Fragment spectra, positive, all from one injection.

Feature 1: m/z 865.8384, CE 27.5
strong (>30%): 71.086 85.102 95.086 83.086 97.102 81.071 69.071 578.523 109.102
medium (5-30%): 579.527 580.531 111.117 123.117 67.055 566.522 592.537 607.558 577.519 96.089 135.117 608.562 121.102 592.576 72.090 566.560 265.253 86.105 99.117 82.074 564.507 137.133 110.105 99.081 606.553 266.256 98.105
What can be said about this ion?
By mass alone: 137.133 C10H17+, 111.117 C8H15+, 109.102 C8H13+, 99.117 C7H15+, 99.081 C6H11O+, 97.102 C7H13+, 95.086 C7H11+, 85.102 C6H13+, 83.086 C6H11+, 81.071 C6H9+, 71.086 C5H11+, 69.071 C5H9+, 67.055 C5H7+. Retention 1438 s.

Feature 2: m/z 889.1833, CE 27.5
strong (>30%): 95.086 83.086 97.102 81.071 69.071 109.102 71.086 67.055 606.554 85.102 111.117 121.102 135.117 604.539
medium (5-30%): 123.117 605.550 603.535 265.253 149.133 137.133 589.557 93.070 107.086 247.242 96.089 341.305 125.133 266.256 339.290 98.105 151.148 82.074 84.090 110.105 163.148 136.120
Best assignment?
By mass alone: 151.148 C11H19+, 149.133 C11H17+, 137.133 C10H17+, 125.133 C9H17+, 111.117 C8H15+, 109.102 C8H13+, 107.086 C8H11+, 97.102 C7H13+, 95.086 C7H11+, 93.070 C7H9+, 85.102 C6H13+, 83.086 C6H11+, 81.071 C6H9+, 71.086 C5H11+, 69.071 C5H9+, 67.055 C5H7+. The spectrum may be mixed. Retention 1361 s.

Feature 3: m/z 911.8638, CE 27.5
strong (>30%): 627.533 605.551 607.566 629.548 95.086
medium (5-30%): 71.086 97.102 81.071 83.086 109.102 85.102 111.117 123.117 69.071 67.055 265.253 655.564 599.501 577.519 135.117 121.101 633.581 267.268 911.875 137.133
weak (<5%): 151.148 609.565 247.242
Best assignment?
By mass alone: 137.133 C10H17+, 111.117 C8H15+, 109.102 C8H13+, 97.102 C7H13+, 95.086 C7H11+, 85.102 C6H13+, 83.086 C6H11+, 81.071 C6H9+, 71.086 C5H11+, 69.071 C5H9+, 67.055 C5H7+. The spectrum may be mixed. Retention 1435 s.

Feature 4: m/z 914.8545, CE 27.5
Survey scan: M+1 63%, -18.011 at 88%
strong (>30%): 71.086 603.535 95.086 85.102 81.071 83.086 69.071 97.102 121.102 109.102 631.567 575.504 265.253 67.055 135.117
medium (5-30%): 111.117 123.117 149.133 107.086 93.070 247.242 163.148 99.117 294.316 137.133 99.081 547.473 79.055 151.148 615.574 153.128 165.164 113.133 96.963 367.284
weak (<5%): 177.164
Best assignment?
C59H112NO5+; most likely C59H108O5 as [M+NH4]+. No structure assigned. Likely class: Glycerolipids. Retention 1406 s.
Assigned peaks: 67.055 C5H7+; 69.071 C5H9+; 71.086 C5H11+; 79.055 C6H7+; 81.071 C6H9+; 83.086 C6H11+; 85.102 C6H13+; 93.070 C7H9+; 95.086 C7H11+; 97.102 C7H13+; 99.081 C6H11O+; 99.117 C7H15+; 107.086 C8H11+; 109.102 C8H13+; 111.117 C8H15+; 113.133 C8H17+; 137.133 C10H17+; 149.133 C11H17+; 151.148 C11H19+; 153.128 C10H17O+; 163.148 C12H19+; 165.164 C12H21+; 177.164 C13H21+; 247.242 C18H31+; 265.253 C18H33O+; 294.316 C20H40N+; 547.473 C35H63O4+; 575.504 C37H67O4+; 603.535 C39H71O4+; 615.574 C41H75O3+; 631.567 C41H75O4+

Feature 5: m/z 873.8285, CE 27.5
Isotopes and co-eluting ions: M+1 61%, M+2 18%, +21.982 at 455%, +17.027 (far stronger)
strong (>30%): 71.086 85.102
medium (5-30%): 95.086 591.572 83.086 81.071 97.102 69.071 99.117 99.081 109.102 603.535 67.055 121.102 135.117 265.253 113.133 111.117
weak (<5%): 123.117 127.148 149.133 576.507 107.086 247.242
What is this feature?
Best ion formula, uncertain: C57H109O5+. Retention 1446 s.
Assigned peaks: 67.055 C5H7+; 69.071 C5H9+; 71.086 C5H11+; 81.071 C6H9+; 83.086 C6H11+; 85.102 C6H13+; 95.086 C7H11+; 97.102 C7H13+; 99.081 C6H11O+; 99.117 C7H15+; 109.102 C8H13+; 111.117 C8H15+; 113.133 C8H17+; 591.572 C39H75O3+

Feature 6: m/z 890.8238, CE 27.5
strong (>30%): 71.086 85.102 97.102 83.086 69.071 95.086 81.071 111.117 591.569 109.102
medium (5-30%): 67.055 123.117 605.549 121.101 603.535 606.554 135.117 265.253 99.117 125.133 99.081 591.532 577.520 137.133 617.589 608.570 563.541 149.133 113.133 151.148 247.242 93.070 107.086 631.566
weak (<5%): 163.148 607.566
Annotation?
Best ion formula, uncertain: C57H109O6+. The spectrum may be mixed. Retention 1435 s.

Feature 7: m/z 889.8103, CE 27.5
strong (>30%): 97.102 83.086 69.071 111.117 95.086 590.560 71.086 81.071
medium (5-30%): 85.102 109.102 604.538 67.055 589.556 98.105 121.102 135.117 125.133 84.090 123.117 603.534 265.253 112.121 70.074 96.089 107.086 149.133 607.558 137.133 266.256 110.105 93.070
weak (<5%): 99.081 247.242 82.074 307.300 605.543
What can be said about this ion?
Best ion formula, uncertain: C57H107O6+. The spectrum may be mixed. Retention 1366 s.

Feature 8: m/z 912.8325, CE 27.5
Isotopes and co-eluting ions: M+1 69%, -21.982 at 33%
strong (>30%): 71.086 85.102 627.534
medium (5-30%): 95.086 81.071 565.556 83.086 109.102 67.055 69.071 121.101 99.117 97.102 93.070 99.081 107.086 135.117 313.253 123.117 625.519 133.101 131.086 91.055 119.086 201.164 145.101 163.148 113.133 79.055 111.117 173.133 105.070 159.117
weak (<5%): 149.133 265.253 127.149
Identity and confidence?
By mass alone: 163.148 C12H19+, 159.117 C12H15+, 145.101 C11H13+, 133.101 C10H13+, 131.086 C10H11+, 119.086 C9H11+, 113.133 C8H17+, 111.117 C8H15+, 109.102 C8H13+, 107.086 C8H11+, 105.070 C8H9+, 99.117 C7H15+, 99.081 C6H11O+, 97.102 C7H13+, 95.086 C7H11+, 93.070 C7H9+, 91.055 C7H7+, 85.102 C6H13+, 83.086 C6H11+, 81.071 C6H9+, 79.055 C6H7+, 71.086 C5H11+, 69.071 C5H9+, 67.055 C5H7+. Retention 1376 s.

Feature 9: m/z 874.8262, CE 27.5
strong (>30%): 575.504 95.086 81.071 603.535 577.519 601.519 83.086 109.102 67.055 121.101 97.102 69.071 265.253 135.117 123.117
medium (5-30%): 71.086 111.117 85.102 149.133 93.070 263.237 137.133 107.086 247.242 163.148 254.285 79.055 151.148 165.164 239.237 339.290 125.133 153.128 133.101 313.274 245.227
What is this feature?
By mass alone: 165.164 C12H21+, 163.148 C12H19+, 151.148 C11H19+, 149.133 C11H17+, 137.133 C10H17+, 133.101 C10H13+, 125.133 C9H17+, 111.117 C8H15+, 109.102 C8H13+, 107.086 C8H11+, 97.102 C7H13+, 95.086 C7H11+, 93.070 C7H9+, 85.102 C6H13+, 83.086 C6H11+, 81.071 C6H9+, 79.055 C6H7+, 71.086 C5H11+, 69.071 C5H9+, 67.055 C5H7+. The spectrum may be mixed. Retention 1376 s.

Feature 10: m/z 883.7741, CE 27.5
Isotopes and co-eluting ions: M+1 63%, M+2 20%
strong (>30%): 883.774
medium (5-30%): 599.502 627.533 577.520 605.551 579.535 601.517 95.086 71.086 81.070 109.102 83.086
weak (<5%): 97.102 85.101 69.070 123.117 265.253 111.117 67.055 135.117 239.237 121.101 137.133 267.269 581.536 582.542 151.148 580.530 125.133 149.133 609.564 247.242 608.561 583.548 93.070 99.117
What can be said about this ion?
The ion is C55H104NaO6+. Likely class: Glycerolipids. Retention 1372 s.
Assigned peaks: 67.055 C5H7+; 69.070 C5H9+; 71.086 C5H11+; 81.070 C6H9+; 83.086 C6H11+; 85.101 C6H13+; 93.070 C7H9+; 95.086 C7H11+; 97.102 C7H13+; 99.117 C7H15+; 109.102 C8H13+; 111.117 C8H15+; 125.133 C9H17+; 137.133 C10H17+; 149.133 C11H17+; 151.148 C11H19+; 247.242 C18H31+; 267.269 C18H35O+; 583.548 C40H71O2+; 627.533 C39H72NaO4+; 883.774 precursor

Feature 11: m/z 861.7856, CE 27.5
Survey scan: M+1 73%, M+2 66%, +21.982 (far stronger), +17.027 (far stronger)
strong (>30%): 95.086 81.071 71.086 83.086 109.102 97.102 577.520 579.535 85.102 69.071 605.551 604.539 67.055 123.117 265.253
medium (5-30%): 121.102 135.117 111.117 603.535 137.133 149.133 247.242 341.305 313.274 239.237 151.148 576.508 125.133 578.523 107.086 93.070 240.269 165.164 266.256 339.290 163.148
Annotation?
By mass alone: 165.164 C12H21+, 163.148 C12H19+, 151.148 C11H19+, 149.133 C11H17+, 137.133 C10H17+, 125.133 C9H17+, 111.117 C8H15+, 109.102 C8H13+, 107.086 C8H11+, 97.102 C7H13+, 95.086 C7H11+, 93.070 C7H9+, 85.102 C6H13+, 83.086 C6H11+, 81.071 C6H9+, 71.086 C5H11+, 69.071 C5H9+, 67.055 C5H7+. Retention 1373 s.

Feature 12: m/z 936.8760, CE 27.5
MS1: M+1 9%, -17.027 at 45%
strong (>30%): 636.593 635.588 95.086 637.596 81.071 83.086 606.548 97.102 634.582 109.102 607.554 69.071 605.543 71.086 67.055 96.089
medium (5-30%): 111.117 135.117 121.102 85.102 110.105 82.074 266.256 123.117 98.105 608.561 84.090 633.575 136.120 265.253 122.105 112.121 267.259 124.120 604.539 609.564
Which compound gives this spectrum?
By mass alone: 111.117 C8H15+, 109.102 C8H13+, 97.102 C7H13+, 95.086 C7H11+, 85.102 C6H13+, 83.086 C6H11+, 81.071 C6H9+, 71.086 C5H11+, 69.071 C5H9+, 67.055 C5H7+. Retention 1417 s.

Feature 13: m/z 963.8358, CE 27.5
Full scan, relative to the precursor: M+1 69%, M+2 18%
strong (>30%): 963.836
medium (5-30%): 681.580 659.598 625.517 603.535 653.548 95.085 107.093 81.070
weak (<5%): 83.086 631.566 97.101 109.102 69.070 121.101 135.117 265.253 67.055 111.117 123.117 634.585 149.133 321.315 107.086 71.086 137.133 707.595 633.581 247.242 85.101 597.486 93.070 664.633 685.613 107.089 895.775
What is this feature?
The ion is C61H112NaO6+. Likely class: Glycerolipids. Retention 1404 s.
Assigned peaks: 67.055 C5H7+; 69.070 C5H9+; 71.086 C5H11+; 81.070 C6H9+; 83.086 C6H11+; 85.101 C6H13+; 93.070 C7H9+; 95.085 C7H11+; 97.101 C7H13+; 107.086 C8H11+; 109.102 C8H13+; 111.117 C8H15+; 137.133 C10H17+; 149.133 C11H17+; 247.242 C18H31+; 321.315 C20H42NaO+; 597.486 C37H66NaO4+; 603.535 C37H72NaO4+; 631.566 C39H76NaO4+; 633.581 C39H78NaO4+; 685.613 C43H82NaO4+; 895.775 C56H104NaO6+ loss of C5H8; 963.836 precursor

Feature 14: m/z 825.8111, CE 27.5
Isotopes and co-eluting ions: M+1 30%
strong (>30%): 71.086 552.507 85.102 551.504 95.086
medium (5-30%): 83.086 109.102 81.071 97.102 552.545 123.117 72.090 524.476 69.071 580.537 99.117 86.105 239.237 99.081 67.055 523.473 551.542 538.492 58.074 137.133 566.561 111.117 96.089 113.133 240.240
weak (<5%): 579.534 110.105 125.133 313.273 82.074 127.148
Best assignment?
Best ion formula, uncertain: C52H106NO5+. Retention 1443 s.

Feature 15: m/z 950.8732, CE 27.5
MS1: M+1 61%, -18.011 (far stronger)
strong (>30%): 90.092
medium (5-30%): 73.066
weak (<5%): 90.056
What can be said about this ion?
By mass alone: 90.092 C4H12NO+, 73.066 C4H9O+. Retention 1374 s.

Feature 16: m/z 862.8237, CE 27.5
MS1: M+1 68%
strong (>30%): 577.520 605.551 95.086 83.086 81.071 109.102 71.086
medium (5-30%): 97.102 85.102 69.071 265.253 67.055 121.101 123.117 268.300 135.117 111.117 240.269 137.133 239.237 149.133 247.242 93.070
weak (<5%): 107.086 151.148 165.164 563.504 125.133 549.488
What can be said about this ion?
Best ion formula, uncertain: C55H108NO5+. Retention 1441 s.
Assigned peaks: 67.055 C5H7+; 69.071 C5H9+; 71.086 C5H11+; 81.071 C6H9+; 83.086 C6H11+; 85.102 C6H13+; 93.070 C7H9+; 95.086 C7H11+; 97.102 C7H13+; 107.086 C8H11+; 109.102 C8H13+; 111.117 C8H15+; 137.133 C10H17+; 149.133 C11H17+; 151.148 C11H19+; 239.237 C16H31O+; 240.269 C16H34N+; 247.242 C18H31+; 577.520 C37H69O4+; 605.551 C39H73O4+

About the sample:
Organism: Homo sapiens
Instrument: Thermo Q Exactive Orbitrap
Clinical group: healthy
Extract: hexane phase (neutral lipids)
Material: adipose tissue
This injection: extraction phase: HEX; chromatography: Reversed phase; Thermo Accucore C18 (150 x 2.1mm,2.6um); sample source: Abdominal WAT
Project: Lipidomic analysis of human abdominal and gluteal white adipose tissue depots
